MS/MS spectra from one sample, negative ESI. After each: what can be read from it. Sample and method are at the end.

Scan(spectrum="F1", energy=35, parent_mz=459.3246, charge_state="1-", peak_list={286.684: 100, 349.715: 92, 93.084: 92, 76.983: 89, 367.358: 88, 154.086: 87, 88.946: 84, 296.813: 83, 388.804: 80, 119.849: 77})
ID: Tentative composition C32H43O2-. Another ion of the same compound would help confirm this. Much of the strong signal is not assigned to this ion. Observed at 4.1 min.

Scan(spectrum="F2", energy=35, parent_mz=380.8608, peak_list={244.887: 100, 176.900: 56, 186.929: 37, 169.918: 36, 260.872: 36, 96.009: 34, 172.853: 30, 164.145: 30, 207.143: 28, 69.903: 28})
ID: Likely inorganic or metal-containing ion. Observed at 3.9 min.

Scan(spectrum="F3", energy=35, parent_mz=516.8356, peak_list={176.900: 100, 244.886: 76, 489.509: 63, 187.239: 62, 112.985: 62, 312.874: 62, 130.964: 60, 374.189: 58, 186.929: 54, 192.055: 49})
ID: Likely inorganic or metal-containing ion. The spectrum may be mixed. Observed at 4.1 min.

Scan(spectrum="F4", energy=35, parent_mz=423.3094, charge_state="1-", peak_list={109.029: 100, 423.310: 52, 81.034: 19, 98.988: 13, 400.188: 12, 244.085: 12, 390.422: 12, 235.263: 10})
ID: Tentative composition C25H43O5-. A better scan would help confirm this. Observed at 4.0 min.
Peak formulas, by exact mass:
- m/z 81.034 C5H5O-
- m/z 109.029 C6H5O2-
- m/z 423.310 C25H43O5- precursor

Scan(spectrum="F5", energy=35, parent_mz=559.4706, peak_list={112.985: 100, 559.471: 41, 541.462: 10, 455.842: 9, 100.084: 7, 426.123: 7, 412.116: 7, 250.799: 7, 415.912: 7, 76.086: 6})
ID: Ion formula C36H63O4-; adduct and structure open. A better scan would help confirm this. Much of the strong signal is not assigned to this ion. The spectrum may be mixed. Observed at 4.1 min.

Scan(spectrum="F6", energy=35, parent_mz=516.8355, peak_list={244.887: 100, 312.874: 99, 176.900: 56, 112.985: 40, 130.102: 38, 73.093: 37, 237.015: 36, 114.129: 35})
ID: Likely inorganic or metal-containing ion. The spectrum may be mixed. Observed at 3.9 min.

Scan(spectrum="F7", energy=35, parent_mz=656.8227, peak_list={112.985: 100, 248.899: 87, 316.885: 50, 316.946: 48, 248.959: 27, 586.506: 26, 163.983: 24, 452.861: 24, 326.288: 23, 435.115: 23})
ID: Likely inorganic or metal-containing ion. The spectrum may be mixed. Observed at 4.0 min.

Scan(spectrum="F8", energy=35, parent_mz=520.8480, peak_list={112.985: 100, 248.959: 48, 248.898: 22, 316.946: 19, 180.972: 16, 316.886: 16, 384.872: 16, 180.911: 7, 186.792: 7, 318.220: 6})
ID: Likely inorganic or metal-containing ion. The spectrum may be mixed. Observed at 3.9 min.

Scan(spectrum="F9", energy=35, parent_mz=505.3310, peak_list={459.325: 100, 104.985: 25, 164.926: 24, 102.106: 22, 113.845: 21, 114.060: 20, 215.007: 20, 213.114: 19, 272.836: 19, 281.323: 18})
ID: Tentative composition C33H45O4-. A better scan would help confirm this. Much of the strong signal is not assigned to this ion. The spectrum may be mixed. Observed at 3.9 min.

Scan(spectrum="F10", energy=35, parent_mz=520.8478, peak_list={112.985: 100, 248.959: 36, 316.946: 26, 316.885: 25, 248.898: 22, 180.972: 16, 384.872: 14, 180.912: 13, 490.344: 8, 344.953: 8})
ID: Likely inorganic or metal-containing ion. The spectrum may be mixed. Observed at 4.1 min.

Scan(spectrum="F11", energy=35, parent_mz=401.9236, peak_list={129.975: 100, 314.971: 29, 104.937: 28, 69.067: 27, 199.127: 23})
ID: Likely inorganic or metal-containing ion. Observed at 3.9 min.

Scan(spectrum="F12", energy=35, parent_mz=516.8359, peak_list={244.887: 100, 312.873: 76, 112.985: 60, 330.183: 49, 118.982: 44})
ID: Likely inorganic or metal-containing ion. The spectrum may be mixed. Observed at 4.0 min.

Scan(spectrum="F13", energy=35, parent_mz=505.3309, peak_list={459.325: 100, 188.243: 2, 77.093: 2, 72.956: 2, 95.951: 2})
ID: Tentative composition C33H45O4-. Observed at 4.1 min.
Peak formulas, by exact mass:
- m/z 459.325 C32H43O2- (loss of CH2O2)

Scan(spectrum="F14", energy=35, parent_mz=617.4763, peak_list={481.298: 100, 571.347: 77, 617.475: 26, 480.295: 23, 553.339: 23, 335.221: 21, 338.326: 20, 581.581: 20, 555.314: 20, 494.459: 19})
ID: Ion formula C36H66NaO6-; adduct and structure open. Another ion of the same compound would help confirm this. Much of the strong signal is not assigned to this ion. The spectrum may be mixed. Observed at 3.9 min.

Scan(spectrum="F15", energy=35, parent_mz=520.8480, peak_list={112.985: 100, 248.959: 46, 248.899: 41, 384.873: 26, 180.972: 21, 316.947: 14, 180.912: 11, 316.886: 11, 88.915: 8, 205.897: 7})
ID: Likely inorganic or metal-containing ion. The spectrum may be mixed. Observed at 4.0 min.

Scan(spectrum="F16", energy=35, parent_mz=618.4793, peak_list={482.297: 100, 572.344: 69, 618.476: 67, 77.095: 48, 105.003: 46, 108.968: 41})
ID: Ion formula C34H68NO6S-; adduct and structure open. A better scan would help confirm this. Much of the strong signal is not assigned to this ion. Observed at 4.0 min.

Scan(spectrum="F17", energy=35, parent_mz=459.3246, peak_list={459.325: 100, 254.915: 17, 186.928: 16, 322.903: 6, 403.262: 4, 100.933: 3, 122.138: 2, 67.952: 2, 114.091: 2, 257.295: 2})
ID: Tentative composition C32H43O2-. Another ion of the same compound would help confirm this. Observed at 4.0 min.

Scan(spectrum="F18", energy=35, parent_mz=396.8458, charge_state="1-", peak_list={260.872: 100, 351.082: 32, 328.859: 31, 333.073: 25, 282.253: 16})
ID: Likely inorganic or metal-containing ion. The spectrum may be mixed. Observed at 4.0 min.

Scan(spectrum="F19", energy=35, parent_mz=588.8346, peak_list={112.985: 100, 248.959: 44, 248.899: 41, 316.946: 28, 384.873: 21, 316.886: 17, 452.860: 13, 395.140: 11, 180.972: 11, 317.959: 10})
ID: Likely inorganic or metal-containing ion. The spectrum may be mixed. Observed at 4.1 min.

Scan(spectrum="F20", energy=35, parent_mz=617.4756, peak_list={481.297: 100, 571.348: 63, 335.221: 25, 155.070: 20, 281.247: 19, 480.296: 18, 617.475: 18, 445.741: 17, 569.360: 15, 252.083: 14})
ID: Ion formula C36H66NaO6-; adduct and structure open. Another ion of the same compound would help confirm this. Much of the strong signal is not assigned to this ion. The spectrum may be mixed. Observed at 4.0 min.

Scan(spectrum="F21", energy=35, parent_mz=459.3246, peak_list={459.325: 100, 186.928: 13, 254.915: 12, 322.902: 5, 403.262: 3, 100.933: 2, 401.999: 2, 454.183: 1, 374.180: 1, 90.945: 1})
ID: Tentative composition C32H43O2-. Another ion of the same compound would help confirm this. Observed at 4.1 min.

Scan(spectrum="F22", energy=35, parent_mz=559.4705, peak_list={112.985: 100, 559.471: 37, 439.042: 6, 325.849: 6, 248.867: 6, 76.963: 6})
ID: Ion formula C36H63O4-; adduct and structure open. A better scan would help confirm this. Much of the strong signal is not assigned to this ion. The spectrum may be mixed. Observed at 4.0 min.

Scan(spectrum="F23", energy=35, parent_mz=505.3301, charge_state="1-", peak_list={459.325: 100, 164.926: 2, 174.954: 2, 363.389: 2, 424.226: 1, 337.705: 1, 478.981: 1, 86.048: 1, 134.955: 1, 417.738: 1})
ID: Tentative composition C33H45O4-. A better scan would help confirm this. Observed at 4.1 min.
Peak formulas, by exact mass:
- m/z 459.325 C32H43O2- (loss of CH2O2)

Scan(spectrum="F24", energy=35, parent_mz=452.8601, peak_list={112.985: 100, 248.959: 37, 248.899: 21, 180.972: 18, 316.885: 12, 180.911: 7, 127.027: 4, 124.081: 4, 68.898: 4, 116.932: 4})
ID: Likely inorganic or metal-containing ion. The spectrum may be mixed. Observed at 4.1 min.

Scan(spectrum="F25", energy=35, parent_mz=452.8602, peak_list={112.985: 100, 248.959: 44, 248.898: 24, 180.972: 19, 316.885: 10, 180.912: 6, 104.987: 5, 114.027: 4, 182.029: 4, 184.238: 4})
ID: Likely inorganic or metal-containing ion. The spectrum may be mixed. Observed at 3.9 min.

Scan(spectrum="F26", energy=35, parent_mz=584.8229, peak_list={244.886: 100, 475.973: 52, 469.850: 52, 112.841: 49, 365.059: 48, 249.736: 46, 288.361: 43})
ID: Likely inorganic or metal-containing ion. Observed at 4.0 min.

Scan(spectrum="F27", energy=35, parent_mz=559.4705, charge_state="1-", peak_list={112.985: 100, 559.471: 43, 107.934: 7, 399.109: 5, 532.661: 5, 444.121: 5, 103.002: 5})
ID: Ion formula C36H63O4-; adduct and structure open. A better scan would help confirm this. Much of the strong signal is not assigned to this ion. The spectrum may be mixed. Observed at 4.0 min.

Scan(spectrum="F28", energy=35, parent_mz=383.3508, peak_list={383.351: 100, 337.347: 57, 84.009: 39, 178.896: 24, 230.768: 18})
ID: Tentative composition C24H47O3-. Observed at 4.0 min.

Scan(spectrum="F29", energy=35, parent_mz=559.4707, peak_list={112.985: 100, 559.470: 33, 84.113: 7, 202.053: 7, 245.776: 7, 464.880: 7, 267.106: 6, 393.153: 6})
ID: Ion formula C36H63O4-; adduct and structure open. A better scan would help confirm this. Much of the strong signal is not assigned to this ion. The spectrum may be mixed. Observed at 3.9 min.

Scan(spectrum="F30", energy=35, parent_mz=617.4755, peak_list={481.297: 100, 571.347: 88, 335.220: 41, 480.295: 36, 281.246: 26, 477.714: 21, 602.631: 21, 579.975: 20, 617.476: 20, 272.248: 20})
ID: Ion formula C36H66NaO6-; adduct and structure open. Another ion of the same compound would help confirm this. Much of the strong signal is not assigned to this ion. The spectrum may be mixed. Observed at 4.0 min.

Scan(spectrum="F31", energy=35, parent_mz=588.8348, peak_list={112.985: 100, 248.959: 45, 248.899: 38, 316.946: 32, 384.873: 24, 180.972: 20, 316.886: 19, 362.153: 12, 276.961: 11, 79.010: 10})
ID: Likely inorganic or metal-containing ion. The spectrum may be mixed. Observed at 4.0 min.

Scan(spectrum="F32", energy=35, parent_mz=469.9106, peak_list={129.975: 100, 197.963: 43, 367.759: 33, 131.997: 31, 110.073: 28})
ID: Likely inorganic or metal-containing ion. Observed at 4.1 min.

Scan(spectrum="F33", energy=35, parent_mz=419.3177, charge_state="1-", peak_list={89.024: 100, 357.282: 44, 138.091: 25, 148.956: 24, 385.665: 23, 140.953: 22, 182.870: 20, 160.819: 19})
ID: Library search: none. Formula candidates: C26H43O4- (37% of fragment height). Observed at 3.9 min.

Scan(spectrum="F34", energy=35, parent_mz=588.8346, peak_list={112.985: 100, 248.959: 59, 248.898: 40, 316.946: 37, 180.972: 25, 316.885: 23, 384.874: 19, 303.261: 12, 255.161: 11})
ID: Likely inorganic or metal-containing ion. The spectrum may be mixed. Observed at 4.0 min.

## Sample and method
Species: Homo sapiens
Acquired on: Obitrap ID-X Tribrid
This injection: time: 2-10 days (fresh, pre-placement); method: HILIC, negative ESI, metabolomics; material: tibial bone; decomposition stage: Fresh; clinical group: deceased body donor
Dataset: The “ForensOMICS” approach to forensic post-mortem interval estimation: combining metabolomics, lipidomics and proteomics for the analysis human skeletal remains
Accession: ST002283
